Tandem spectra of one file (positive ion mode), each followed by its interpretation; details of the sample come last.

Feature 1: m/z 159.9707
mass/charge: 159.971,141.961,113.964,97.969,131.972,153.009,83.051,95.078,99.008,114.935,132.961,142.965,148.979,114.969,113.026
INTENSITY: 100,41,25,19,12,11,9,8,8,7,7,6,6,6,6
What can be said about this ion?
Reads as inorganic or metal-containing ion. Confidence 0.80. tR 19 s.

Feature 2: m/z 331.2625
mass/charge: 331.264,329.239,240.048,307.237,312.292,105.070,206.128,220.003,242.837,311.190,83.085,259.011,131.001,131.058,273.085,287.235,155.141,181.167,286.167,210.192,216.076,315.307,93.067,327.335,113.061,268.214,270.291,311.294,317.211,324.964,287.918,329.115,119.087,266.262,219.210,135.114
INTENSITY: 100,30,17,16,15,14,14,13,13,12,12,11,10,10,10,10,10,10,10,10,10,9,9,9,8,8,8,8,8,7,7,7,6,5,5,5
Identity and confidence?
Ion formula probably C20H36NaO2+. Another ion of the same compound would help confirm this. tR 101 s.

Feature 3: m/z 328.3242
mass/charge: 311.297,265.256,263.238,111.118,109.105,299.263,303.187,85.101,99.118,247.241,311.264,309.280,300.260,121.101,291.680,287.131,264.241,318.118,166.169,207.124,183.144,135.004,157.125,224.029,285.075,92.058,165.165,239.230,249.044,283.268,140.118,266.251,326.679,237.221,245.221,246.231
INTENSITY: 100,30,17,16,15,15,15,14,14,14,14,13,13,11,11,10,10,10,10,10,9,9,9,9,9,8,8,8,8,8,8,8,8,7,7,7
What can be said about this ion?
Ion formula probably C20H42NO2+. A better scan would help confirm this. Confidence 0.69. tR 142 s.
Peak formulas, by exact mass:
  m/z 85.101 C6H13+
  m/z 99.118 C7H15+
  m/z 111.118 C8H15+
  m/z 121.101 C9H13+
  m/z 165.165 C12H21+
  m/z 247.241 C18H31+ loss of C2H11NO2
  m/z 311.297 C20H39O2+ loss of NH3

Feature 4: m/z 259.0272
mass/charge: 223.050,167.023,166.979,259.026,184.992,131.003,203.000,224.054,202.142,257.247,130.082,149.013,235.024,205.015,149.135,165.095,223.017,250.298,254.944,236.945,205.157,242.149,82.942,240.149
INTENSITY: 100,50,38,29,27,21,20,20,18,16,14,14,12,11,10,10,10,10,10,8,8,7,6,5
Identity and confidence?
Probably not a sample metabolite as such: iron adduct ion, FeC9H15O5+. A better scan would help confirm this. Confidence 0.60. tR 308 s.

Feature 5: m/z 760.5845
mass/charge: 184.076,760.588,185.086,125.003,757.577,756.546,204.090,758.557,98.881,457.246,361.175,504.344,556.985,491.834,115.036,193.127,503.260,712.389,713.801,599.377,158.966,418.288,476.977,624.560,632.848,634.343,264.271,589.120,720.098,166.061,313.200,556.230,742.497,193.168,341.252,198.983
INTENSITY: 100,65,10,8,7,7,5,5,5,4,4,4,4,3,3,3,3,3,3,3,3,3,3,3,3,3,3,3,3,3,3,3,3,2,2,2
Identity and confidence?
Probably PC 34:1, C42H82NO8P, as [M+H]+. Confidence 0.75. tR 478 s.
Peak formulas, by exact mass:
  m/z 184.076 C12H10NO+
  m/z 760.588 C42H83NO8P+ precursor

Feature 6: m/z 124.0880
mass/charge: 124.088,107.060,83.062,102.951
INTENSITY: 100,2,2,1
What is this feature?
Ion formula probably C6H10N3+. Confidence 0.72. tR 662 s.
Peak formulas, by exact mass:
  m/z 83.062 C4H7N2+ loss of C2H3N
  m/z 107.060 C6H7N2+ loss of NH3
  m/z 124.088 C6H10N3+ precursor

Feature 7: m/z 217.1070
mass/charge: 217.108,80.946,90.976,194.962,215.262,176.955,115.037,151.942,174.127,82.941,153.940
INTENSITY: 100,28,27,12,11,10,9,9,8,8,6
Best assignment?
Reads as inorganic or metal-containing ion. A better scan would help confirm this. Confidence 0.71. tR 842 s.

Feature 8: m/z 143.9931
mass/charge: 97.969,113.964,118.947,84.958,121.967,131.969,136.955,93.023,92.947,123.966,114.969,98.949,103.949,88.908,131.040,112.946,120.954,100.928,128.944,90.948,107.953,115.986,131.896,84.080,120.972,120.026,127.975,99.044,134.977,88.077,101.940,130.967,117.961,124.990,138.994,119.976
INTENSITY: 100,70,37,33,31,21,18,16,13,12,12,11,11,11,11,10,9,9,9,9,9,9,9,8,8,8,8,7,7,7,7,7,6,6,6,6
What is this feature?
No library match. No formula scored well. tR 899 s.

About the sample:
Acquired on: maXis
Run type: blank
Project: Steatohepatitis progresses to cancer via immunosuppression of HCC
Tags: HCC, NAFLD, NASH
